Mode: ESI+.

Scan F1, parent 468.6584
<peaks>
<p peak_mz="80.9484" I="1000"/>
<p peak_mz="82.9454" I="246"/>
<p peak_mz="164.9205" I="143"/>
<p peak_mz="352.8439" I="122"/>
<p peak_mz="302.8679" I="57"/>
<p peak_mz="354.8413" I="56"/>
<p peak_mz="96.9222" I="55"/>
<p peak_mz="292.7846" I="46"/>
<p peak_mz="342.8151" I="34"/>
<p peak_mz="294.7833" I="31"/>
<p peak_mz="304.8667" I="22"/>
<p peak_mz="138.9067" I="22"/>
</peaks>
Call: Reads as inorganic or metal-containing ion. (p = 0.80). RT = 39 s

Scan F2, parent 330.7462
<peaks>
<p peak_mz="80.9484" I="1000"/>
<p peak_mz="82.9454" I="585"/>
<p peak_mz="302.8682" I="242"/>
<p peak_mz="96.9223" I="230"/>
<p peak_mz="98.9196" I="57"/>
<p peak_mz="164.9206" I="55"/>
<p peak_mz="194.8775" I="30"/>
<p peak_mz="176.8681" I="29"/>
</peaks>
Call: Reads as inorganic or metal-containing ion. (p = 0.80). RT = 45 s

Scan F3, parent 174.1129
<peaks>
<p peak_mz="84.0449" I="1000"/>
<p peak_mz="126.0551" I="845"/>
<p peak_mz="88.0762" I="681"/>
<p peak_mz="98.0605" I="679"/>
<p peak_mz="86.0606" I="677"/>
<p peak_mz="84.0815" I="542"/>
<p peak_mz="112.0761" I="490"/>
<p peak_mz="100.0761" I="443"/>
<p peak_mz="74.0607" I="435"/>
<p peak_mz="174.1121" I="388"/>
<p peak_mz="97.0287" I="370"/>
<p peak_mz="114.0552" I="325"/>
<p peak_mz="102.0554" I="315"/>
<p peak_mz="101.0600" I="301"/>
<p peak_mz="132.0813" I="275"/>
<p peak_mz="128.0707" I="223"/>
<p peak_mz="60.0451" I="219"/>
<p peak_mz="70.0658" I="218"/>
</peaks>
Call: Ion formula probably C8H16NO3+. (p = 0.84). RT = 49 s.
Fragment ions: 60.0451 = C2H6NO+; 70.0658 = C4H8N+; 74.0607 = C3H8NO+; 84.0449 = C4H6NO+ loss of C4H10O2; 84.0815 = C5H10N+ loss of C3H6O3; 86.0606 = C4H8NO+ loss of C4H8O2; 88.0762 = C4H10NO+ loss of C4H6O2; 97.0287 = C5H5O2+ loss of C3H11NO; 98.0605 = C5H8NO+ loss of C3H8O2; 100.0761 = C5H10NO+ loss of C3H6O2; 101.0600 = C5H9O2+ loss of C3H7NO; 102.0554 = C4H8NO2+ loss of C4H8O; 112.0761 = C6H10NO+ loss of C2H6O2; 114.0552 = C5H8NO2+ loss of C3H8O; 126.0551 = C6H8NO2+ loss of C2H8O; 128.0707 = C6H10NO2+ loss of C2H6O; 174.1121 = precursor

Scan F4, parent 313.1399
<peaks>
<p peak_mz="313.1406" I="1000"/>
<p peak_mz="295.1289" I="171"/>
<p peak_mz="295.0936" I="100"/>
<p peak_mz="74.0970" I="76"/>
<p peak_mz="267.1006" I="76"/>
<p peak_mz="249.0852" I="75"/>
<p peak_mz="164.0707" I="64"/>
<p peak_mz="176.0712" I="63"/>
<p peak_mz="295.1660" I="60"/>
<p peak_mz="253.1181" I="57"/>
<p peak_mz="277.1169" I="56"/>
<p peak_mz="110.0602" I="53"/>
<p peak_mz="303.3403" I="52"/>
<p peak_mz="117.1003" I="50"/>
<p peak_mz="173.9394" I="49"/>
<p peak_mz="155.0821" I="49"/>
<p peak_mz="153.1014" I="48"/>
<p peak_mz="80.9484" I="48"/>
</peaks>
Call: Ion formula probably C14H21N2O6+. This ion alone may not settle the call. RT = 57 s

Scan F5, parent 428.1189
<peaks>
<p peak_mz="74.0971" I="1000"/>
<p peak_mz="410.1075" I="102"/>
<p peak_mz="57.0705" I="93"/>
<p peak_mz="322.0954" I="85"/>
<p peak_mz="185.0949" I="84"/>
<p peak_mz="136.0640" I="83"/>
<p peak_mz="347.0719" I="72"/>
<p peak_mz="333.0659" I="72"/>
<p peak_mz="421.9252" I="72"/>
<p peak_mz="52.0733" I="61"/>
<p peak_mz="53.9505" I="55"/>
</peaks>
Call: Small ions: 74.0971 C4H12N+, 57.0705 C4H9+. RT = 102 s

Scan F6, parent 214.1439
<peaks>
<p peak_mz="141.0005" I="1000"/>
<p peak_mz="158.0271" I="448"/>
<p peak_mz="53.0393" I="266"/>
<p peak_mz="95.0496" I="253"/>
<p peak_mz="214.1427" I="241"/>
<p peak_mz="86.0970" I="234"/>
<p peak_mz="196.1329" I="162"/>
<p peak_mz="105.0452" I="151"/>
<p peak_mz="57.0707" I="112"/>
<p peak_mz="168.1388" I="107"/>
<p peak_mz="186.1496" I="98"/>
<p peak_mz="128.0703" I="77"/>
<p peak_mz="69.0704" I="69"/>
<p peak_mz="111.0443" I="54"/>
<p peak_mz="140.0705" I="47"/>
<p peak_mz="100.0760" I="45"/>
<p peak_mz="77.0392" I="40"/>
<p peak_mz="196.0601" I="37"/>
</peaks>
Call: Ion formula C11H20NO3+; adduct and structure open. This scan alone may not settle the call. Some main peaks are unassigned, so the spectrum may be mixed. RT = 104 s

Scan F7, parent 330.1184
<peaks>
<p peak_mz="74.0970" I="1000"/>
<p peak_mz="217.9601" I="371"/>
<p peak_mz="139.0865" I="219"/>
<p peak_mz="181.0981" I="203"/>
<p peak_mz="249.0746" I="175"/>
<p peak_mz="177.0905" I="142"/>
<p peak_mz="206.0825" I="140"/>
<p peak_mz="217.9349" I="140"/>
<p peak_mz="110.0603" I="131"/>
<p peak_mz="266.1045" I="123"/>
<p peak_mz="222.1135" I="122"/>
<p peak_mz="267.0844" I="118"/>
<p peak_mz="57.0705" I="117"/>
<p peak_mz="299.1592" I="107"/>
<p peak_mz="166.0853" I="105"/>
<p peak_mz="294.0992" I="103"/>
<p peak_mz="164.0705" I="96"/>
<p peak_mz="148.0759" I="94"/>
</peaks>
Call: Ion formula C14H20NO8+; adduct and structure open. This ion alone may not settle the call. RT = 124 s

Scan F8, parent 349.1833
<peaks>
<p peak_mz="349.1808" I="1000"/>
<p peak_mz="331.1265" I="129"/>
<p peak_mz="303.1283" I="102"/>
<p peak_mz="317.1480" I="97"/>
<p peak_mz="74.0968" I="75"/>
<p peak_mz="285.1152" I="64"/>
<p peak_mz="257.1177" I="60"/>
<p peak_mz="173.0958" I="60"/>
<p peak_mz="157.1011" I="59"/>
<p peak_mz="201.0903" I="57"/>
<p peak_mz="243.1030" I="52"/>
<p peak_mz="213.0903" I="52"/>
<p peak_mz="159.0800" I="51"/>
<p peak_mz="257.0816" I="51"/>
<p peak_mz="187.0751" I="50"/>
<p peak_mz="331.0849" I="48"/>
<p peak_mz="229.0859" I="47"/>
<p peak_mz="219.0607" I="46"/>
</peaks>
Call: Small ions: 74.0968 C4H12N+. RT = 153 s

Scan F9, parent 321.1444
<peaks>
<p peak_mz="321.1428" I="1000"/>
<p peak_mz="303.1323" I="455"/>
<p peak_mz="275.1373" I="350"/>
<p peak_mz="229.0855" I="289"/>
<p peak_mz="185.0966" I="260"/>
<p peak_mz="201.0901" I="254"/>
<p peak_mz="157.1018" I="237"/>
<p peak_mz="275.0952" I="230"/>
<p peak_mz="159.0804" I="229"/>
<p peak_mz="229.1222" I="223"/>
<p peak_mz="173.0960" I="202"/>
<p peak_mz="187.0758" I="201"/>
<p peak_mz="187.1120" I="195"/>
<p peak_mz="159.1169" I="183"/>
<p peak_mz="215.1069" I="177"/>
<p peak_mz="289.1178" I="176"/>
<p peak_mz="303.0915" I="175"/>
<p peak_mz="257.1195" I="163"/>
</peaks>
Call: Small ions: 159.1169 C12H15+, 157.1018 C12H13+. RT = 171 s

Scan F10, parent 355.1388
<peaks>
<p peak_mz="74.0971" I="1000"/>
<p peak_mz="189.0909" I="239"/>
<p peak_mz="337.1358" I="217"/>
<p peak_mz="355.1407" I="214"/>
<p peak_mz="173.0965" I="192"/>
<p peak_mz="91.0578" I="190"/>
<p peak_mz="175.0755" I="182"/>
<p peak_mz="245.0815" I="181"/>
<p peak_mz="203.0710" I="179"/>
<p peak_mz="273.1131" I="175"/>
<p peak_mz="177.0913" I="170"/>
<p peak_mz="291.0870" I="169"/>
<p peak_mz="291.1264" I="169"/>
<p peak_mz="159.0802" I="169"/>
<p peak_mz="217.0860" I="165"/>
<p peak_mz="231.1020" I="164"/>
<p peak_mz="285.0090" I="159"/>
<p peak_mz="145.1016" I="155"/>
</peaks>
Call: Ion C17H23O8+, likely [M+H]+ of C17H22O8; structure open. (p = 0.90). RT = 172 s.
Fragment ions: 145.1016 = C11H13+; 159.0802 = C11H11O+; 173.0965 = C12H13O+; 175.0755 = C11H11O2+; 177.0913 = C11H13O2+; 189.0909 = C12H13O2+; 203.0710 = C12H11O3+; 217.0860 = C13H13O3+; 231.1020 = C14H15O3+; 245.0815 = C14H13O4+; 273.1131 = C16H17O4+ loss of CH6O4; 291.0870 = C15H15O6+ loss of C2H8O2; 355.1407 = precursor

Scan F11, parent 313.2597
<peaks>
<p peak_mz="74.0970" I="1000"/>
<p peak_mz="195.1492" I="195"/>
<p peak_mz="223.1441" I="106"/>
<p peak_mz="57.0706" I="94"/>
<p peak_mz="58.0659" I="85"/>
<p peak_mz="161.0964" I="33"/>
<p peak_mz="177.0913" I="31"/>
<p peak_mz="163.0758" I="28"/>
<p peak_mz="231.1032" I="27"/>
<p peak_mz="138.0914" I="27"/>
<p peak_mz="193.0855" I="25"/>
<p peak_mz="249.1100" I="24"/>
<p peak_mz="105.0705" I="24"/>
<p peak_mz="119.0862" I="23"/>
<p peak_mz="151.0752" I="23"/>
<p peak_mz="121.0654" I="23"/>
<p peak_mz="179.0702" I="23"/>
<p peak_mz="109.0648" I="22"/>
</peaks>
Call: Small ions: 74.0970 C4H12N+. Tentative formulas, best first: C16H33N4O2+, score 0.27. RT = 180 s

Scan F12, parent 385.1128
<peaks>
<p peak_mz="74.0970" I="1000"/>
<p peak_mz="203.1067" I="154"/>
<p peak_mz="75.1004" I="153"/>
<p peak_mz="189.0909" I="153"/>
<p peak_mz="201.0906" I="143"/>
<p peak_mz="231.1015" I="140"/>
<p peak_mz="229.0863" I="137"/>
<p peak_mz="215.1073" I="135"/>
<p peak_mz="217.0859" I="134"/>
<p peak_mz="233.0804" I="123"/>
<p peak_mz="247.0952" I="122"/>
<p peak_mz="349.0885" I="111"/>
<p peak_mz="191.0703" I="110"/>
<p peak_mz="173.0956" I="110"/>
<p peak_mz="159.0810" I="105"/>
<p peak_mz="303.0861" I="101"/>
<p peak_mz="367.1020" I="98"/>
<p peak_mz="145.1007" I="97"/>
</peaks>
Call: Ion formula probably C17H21O10+. RT = 180 s

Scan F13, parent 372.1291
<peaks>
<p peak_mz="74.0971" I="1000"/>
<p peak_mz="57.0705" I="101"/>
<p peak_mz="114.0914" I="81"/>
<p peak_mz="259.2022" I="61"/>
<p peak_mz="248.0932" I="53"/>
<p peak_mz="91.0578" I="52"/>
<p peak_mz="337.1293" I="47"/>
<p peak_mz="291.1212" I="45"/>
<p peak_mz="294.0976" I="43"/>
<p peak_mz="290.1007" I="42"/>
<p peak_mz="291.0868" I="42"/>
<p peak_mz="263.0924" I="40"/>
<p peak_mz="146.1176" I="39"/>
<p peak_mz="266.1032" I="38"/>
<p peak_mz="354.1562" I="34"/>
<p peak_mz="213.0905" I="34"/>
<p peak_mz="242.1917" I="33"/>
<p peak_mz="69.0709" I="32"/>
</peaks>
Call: Tentative formulas, best first: C16H22NO9+, score 0.71. Under C16H22NO9+: fragments: 294.0976 C14H16NO6+, 291.0868 C15H15O6+, 248.0932 C13H14NO4+, 57.0705 C4H9+. RT = 181 s

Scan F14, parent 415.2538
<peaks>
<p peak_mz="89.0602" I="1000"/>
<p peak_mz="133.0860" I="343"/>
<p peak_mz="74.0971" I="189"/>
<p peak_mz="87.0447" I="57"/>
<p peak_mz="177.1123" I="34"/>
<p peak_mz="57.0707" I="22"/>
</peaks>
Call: [M+H]+ of C18H38O10, probably Nonaethylene glycol, OCCOCCOCCOCCOCCOCCOCCOCCOCCO. Class: Organooxygen compounds. (p = 0.90). RT = 184 s.
Fragment ions: 87.0447 = C4H7O2+; 89.0602 = C4H9O2+; 133.0860 = C6H13O3+
Possible structures for C18H38O10 [M+H]+ (probability): Nonaethylene glycol, OCCOCCOCCOCCOCCOCCOCCOCCOCCO: 90%; something else: 10%

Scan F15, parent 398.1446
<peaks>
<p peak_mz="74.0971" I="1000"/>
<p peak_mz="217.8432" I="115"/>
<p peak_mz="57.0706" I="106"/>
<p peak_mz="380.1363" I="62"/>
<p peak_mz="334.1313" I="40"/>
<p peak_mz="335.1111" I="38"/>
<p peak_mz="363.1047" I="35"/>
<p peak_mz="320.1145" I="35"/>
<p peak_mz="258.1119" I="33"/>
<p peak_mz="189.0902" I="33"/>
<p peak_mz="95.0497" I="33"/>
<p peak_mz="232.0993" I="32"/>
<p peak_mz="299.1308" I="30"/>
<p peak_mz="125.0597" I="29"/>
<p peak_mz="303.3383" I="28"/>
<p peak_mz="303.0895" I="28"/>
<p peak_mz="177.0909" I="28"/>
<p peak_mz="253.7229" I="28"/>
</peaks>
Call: Ion formula probably C18H24NO9+. This scan alone may not settle the call. (p = 0.82). RT = 189 s.
Fragment ions: 57.0706 = C4H9+; 74.0971 = C4H12N+

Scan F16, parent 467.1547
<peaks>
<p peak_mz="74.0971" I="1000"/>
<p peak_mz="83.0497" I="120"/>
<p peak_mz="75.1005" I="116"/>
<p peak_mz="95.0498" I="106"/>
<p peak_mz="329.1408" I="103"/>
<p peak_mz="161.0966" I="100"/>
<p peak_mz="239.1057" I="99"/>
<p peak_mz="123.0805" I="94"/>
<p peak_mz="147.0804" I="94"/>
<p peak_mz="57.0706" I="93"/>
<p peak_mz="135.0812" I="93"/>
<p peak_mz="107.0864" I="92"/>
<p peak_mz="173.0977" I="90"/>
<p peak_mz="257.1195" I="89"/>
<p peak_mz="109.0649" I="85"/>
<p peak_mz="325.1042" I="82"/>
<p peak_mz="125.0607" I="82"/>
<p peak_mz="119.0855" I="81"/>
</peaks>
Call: Small ions: 147.0804 C10H11O+, 135.0812 C9H11O+, 123.0805 C8H11O+, 119.0855 C9H11+, 109.0649 C7H9O+, 95.0498 C6H7O+, 83.0497 C5H7O+, 74.0971 C4H12N+. RT = 257 s

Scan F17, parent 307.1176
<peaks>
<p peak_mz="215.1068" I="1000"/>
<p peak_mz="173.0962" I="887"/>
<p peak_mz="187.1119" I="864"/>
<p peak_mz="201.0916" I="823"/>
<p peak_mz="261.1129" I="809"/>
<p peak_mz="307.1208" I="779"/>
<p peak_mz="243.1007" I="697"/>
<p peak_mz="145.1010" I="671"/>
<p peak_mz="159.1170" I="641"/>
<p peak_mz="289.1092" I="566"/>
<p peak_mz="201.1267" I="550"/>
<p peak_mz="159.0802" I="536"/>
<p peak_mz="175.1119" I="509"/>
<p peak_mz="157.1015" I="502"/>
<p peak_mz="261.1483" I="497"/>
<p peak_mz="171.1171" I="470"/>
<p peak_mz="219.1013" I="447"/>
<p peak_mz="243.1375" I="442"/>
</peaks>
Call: Ion C16H19O6+, likely [M+H]+ of C16H18O6; structure open. (p = 0.79). RT = 260 s.
Fragment ions: 145.1010 = C11H13+; 157.1015 = C12H13+; 159.0802 = C11H11O+; 159.1170 = C12H15+; 171.1171 = C13H15+; 173.0962 = C12H13O+; 175.1119 = C12H15O+; 187.1119 = C13H15O+; 201.0916 = C13H13O2+; 215.1068 = C14H15O2+ loss of C2H4O4; 219.1013 = C13H15O3+ loss of C3H4O3; 261.1129 = C15H17O4+ loss of CH2O2; 307.1208 = precursor

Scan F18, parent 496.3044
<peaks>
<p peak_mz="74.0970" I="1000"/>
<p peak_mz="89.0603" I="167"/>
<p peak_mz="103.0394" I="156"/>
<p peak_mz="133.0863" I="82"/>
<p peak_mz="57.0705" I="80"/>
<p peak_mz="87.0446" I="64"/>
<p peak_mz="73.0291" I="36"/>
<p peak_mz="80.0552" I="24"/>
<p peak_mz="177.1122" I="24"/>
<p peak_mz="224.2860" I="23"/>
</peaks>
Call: Small ions: 133.0863 C6H13O3+, 103.0394 C4H7O3+, 89.0603 C4H9O2+, 87.0446 C4H7O2+, 74.0970 C4H12N+, 57.0705 C4H9+. Tentative formulas, best first: C23H47NO8P+, score 0.16; C30H42NO5+, score 0.16. RT = 298 s

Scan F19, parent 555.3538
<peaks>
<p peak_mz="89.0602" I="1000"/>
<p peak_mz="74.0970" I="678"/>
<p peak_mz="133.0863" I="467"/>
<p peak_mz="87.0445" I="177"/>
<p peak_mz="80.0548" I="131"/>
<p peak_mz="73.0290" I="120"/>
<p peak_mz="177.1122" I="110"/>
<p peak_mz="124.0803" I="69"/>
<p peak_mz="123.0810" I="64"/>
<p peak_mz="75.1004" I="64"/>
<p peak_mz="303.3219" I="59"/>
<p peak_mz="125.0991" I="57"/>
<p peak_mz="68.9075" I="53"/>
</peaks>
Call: Small ions: 133.0863 C6H13O3+, 123.0810 C8H11O+, 89.0602 C4H9O2+, 87.0445 C4H7O2+, 74.0970 C4H12N+, 73.0290 C3H5O2+. RT = 307 s

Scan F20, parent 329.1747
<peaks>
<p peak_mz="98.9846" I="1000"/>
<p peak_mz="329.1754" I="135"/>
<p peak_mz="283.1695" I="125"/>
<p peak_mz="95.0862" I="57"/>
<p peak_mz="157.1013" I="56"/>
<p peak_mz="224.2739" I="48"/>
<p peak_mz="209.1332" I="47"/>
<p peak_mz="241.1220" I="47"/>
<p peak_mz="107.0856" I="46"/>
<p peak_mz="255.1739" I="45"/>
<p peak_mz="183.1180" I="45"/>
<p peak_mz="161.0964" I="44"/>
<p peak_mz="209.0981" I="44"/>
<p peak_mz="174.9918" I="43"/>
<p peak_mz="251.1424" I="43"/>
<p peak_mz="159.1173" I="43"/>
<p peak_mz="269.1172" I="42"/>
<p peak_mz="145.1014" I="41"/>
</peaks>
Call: Ion formula C20H25O4+; adduct and structure open. This scan alone may not settle the call. Some main peaks are unassigned, so the spectrum may be mixed. RT = 534 s

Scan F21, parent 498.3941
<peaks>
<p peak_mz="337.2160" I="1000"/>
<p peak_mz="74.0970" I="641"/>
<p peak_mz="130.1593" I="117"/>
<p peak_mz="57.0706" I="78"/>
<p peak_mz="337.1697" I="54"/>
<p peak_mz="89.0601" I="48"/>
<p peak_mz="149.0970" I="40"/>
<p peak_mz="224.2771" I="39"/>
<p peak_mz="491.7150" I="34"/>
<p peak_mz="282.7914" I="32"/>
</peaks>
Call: Small ions: 130.1593 C8H20N+, 74.0970 C4H12N+. RT = 539 s

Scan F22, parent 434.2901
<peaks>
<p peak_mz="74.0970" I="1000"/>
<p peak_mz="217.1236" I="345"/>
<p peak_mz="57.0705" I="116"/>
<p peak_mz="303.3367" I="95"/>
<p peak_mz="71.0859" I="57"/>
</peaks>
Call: Ion formula probably C25H40NO5+. (p = 0.89). RT = 542 s.
Fragment ions: 57.0705 = C4H9+; 71.0859 = C5H11+; 74.0970 = C4H12N+; 217.1236 = C14H17O2+

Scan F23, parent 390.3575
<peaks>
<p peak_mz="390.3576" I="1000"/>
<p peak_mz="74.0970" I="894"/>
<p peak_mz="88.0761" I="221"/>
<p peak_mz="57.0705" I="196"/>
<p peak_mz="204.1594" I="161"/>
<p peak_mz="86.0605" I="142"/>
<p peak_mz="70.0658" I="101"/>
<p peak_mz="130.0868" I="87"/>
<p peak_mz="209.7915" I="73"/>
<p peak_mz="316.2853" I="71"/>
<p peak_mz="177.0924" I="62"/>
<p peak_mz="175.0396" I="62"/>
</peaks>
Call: Ion formula probably C22H48NO4+. (p = 0.88). RT = 543 s.
Fragment ions: 57.0705 = C4H9+; 70.0658 = C4H8N+; 74.0970 = C4H12N+; 86.0605 = C4H8NO+; 88.0761 = C4H10NO+; 130.0868 = C6H12NO2+; 204.1594 = C10H22NO3+; 316.2853 = C18H38NO3+ loss of C4H10O; 390.3576 = precursor

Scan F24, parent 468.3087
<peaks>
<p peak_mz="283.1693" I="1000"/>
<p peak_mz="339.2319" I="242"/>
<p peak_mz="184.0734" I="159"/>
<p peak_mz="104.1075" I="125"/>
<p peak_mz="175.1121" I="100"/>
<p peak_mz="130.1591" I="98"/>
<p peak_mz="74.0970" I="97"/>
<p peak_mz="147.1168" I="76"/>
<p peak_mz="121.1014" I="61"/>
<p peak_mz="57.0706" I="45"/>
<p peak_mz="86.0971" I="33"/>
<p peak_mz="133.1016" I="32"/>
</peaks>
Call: Ion formula C22H47NO7P+; adduct and structure open. This scan alone may not settle the call. RT = 552 s

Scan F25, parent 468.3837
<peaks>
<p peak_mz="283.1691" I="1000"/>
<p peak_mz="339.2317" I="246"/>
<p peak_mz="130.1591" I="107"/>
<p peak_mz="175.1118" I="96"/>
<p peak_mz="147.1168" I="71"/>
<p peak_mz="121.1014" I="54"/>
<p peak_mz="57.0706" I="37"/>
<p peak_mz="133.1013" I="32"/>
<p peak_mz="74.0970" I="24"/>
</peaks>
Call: Small ions: 147.1168 C11H15+, 130.1591 C8H20N+, 121.1014 C9H13+. RT = 553 s

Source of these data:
Source given for the study: environmental samples
Instrument: Q Exactive HF
Preparation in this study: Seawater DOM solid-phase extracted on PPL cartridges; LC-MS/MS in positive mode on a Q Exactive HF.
Extract: PPL solid-phase extraction
Method: LC-MS/MS positive mode, Q Exactive HF
Setting: ocean cast 67
Material: seawater dissolved organic matter
Title: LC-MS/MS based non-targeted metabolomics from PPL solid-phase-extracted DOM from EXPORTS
Tags: DOM, LC-MS/MS
